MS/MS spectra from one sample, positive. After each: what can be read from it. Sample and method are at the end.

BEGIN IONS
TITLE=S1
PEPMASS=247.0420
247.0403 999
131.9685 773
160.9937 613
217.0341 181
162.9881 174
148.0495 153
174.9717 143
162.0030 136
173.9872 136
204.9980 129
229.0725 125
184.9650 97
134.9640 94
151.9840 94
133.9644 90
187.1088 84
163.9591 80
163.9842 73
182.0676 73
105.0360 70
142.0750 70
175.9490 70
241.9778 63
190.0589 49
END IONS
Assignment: Best ion formula, uncertain: C8H12ClN4OS+. tR 1.3 min.

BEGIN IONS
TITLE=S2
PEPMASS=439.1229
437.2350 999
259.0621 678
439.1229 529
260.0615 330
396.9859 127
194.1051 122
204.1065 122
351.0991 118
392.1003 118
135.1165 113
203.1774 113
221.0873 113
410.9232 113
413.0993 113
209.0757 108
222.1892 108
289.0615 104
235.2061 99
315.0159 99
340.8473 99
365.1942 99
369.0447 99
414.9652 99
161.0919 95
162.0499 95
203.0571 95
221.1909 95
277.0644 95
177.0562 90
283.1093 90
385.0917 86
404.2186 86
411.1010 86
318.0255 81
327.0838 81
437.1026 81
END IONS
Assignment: Ion formula C20H23O11+; adduct and structure open. A better scan would help confirm this. Much of the strong signal is not assigned to this ion. tR 2.0 min.

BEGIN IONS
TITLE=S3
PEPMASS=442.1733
245.0831 999
407.1346 561 C20H23O9+
175.0402 506 C10H7O3+
246.0890 198
87.0471 180
176.0698 170 C10H10NO2+
97.0294 161 C5H5O2+
370.6603 161
361.0285 157
353.0443 152
118.0754 147
172.0087 147 C2H6NO8+
129.0384 143
192.0690 143
109.0303 138
199.0588 138 C9H11O5+
263.0466 138
374.1455 134 C16H24NO9+
127.0433 129
158.9619 124
284.0656 124
390.8333 124
429.5142 115
186.0191 110
297.0723 110
363.1547 110
279.1184 106
331.1635 106
203.0720 101
177.0023 97 C5H5O7+
406.0845 97
148.9334 92
196.9324 92
215.0694 92 C13H11O3+
223.1331 92 C13H19O3+
225.0469 92
END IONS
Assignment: Best ion formula, uncertain: C20H28NO10+. tR 2.4 min.

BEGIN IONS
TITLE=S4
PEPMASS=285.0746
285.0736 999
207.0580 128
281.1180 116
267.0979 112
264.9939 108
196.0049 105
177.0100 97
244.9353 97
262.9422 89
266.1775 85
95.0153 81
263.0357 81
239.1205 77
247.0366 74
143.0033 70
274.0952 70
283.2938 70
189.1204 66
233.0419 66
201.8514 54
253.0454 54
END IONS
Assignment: Best ion formula, uncertain: C16H13O5+. A better scan would help confirm this. tR 2.7 min.

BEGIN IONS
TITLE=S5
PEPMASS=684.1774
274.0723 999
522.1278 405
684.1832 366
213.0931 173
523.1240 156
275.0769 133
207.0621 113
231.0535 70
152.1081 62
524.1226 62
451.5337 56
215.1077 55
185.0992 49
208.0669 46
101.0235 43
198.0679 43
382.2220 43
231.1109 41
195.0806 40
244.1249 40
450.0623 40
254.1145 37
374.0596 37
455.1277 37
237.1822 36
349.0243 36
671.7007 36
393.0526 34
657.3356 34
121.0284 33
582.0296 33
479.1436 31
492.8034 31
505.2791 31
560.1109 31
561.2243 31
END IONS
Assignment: Neutral losses: C6H10O5 to 522.1278. Small ions: 152.1081 C9H14NO+. tR 2.8 min.

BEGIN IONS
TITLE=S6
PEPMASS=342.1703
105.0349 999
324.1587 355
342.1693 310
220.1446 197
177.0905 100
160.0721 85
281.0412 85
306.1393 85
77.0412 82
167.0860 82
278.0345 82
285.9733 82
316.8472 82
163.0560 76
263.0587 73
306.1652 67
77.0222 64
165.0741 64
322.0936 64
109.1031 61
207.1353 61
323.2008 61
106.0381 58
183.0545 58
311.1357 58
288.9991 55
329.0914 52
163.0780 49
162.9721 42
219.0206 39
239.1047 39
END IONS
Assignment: Ion formula C20H24NO4+; adduct and structure open. tR 3.0 min.

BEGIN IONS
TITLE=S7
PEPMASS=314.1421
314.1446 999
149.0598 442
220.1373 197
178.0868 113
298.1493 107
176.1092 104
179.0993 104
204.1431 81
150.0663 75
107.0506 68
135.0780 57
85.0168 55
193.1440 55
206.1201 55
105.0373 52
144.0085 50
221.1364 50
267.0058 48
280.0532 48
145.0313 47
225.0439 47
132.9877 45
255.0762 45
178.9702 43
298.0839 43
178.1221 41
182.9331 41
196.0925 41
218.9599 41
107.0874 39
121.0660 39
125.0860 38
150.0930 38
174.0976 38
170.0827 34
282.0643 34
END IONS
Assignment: Candidate ion formulas, none certain: C15H24NO4S+ (78% of fragment height). tR 3.3 min.

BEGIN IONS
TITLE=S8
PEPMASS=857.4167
515.3007 999 C30H43O7+
497.2885 474 C30H41O6+
533.3093 248 C30H45O8+
516.2994 234
534.3160 118
479.2735 113
677.3671 106 C40H53O9+
498.2910 100
517.3074 89
387.2008 86 C19H31O8+
451.2835 70 C29H39O4+
137.0928 68
480.2894 63
149.0935 61
313.2152 57 C21H29O2+
303.1813 53 C15H27O6+
678.3544 53
263.1650 52 C16H23O3+
343.1911 46 C21H27O4+
395.1815 46
267.1701 45
135.0822 41
463.2823 41 C30H39O4+
283.1776 40
361.1936 39
211.1486 39
163.1102 38
331.2302 36
273.1487 35
145.0977 34
205.1201 34
433.2757 34
426.2281 32
823.4209 32
133.0614 32
225.1621 31
END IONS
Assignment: Ion C42H65O18+, likely [M+H]+ of C42H64O18; structure open. tR 3.4 min.

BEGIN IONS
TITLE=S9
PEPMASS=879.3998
879.3992 999 C42H64NaO18+ (precursor)
515.2982 82
381.1457 79
717.3289 66
542.1946 58
162.1032 54
498.2955 53
877.3537 52
193.0906 49
599.0269 49
381.1154 48
219.0605 45 C10H12NaO4+
539.2407 44 C25H40NaO11+
237.1173 42
600.0190 42
875.4070 42
317.0394 40
432.9014 38
199.1171 37
243.0624 36 C12H12NaO4+
257.1004 36
350.2495 36
418.2836 36
479.2802 36
516.2896 36
566.9235 36
584.2330 36
669.3226 36 C35H50NaO11+
694.7966 36
696.3674 36
230.1286 33
518.3518 33
563.2639 33
616.6748 33
840.3932 33
348.0574 32
END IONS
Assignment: Ion C42H64NaO18+, likely [M+Na]+ of C42H64O18; structure open. Another ion of the same compound would help confirm this. tR 3.5 min.

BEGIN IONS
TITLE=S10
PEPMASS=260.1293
204.0667 999 C11H10NO3+
260.1298 586 C15H18NO3+ (precursor)
205.0691 247
150.0562 136 C8H8NO2+
201.0592 130
229.0518 106
123.0657 95
185.0247 90
122.0617 84
197.1033 84
202.0584 76
243.0988 71
180.9901 65
204.0028 62
204.0217 62
228.0765 62
215.0650 52
221.0056 52
149.0200 46
235.0624 46
203.9001 41
200.2017 30
END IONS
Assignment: Ion C15H18NO3+, likely [M+H]+ of C15H17NO3; structure open. A better scan would help confirm this. tR 3.6 min.

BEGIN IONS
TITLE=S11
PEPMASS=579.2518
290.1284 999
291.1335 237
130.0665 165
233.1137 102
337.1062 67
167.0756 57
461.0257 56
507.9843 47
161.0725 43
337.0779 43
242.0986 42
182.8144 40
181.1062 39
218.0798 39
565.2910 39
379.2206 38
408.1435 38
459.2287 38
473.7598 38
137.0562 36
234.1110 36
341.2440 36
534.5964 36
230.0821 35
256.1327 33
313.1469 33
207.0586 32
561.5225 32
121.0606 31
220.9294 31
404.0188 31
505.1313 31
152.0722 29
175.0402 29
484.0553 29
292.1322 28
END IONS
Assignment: The ion at 290.1284 would be the monomer if this is a proton-bound dimer. Candidate ion formulas, none certain: C33H34F3N2O4+ (81% of fragment height). If right, neutral C33H33F3N2O4, [M+H]+. tR 3.8 min.

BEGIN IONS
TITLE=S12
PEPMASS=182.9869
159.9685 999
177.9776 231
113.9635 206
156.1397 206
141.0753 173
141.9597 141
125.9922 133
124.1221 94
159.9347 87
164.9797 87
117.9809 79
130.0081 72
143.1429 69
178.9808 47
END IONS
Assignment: Reads as inorganic or metal-containing ion. tR 4.1 min.

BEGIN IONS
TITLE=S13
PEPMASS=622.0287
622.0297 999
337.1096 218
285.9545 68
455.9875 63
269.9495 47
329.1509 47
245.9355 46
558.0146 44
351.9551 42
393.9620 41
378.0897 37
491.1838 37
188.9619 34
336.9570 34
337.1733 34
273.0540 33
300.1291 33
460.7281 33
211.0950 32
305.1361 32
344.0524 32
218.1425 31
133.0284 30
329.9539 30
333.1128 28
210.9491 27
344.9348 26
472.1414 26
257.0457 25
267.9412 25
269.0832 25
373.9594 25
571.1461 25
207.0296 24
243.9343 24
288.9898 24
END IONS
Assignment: Neutral losses: CH2O2 + H2O to 558.0146. tR 4.2 min.

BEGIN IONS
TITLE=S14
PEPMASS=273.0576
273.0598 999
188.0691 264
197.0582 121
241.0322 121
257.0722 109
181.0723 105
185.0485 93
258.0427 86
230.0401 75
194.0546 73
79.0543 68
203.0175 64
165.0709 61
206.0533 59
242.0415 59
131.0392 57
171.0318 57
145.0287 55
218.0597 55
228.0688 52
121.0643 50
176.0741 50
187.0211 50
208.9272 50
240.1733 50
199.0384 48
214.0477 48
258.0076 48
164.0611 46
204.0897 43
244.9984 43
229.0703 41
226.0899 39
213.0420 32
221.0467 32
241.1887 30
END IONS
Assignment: Neutral losses: CH4O to 241.0322. Small ions: 79.0543 C6H7+. tR 4.3 min.

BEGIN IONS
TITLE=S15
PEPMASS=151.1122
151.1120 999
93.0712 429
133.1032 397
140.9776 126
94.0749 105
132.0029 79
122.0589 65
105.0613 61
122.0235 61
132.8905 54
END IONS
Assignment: Best ion formula, uncertain: C10H15O+. tR 4.3 min.

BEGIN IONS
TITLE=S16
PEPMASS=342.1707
105.0336 999 C7H5O+
324.1607 870 C20H22NO3+
202.1236 296 C13H16NO+
325.1590 132
148.0773 113
203.1253 107
326.1595 101
240.1047 80
306.0724 72
207.0926 50
249.2585 47
167.1372 46
174.1346 43
179.0211 43
291.0824 43
161.0618 41
252.1052 41
163.0355 39
163.0712 39
164.0785 39
306.9559 39
160.0736 38
189.0965 36
221.1181 33
316.8824 33
106.9369 32
143.0488 32
306.1522 32
314.9044 32
162.0117 28
289.1378 28
106.0372 27
287.0699 27
307.1505 27
285.0725 24
323.7795 24
END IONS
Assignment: Ion formula C20H24NO4+; adduct and structure open. A better scan would help confirm this. tR 4.5 min.

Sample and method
Species: Citrus sinensis
Acquired on: maXis 4G
Preparation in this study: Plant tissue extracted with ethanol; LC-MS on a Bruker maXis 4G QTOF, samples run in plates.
Run details: genotype: rootstock: 897 (Cleo x Flying Dragon Trifoliate); health: Non-Survivor; strain: Ruby Red; hlb disease rating: 1; material: Roots
Project: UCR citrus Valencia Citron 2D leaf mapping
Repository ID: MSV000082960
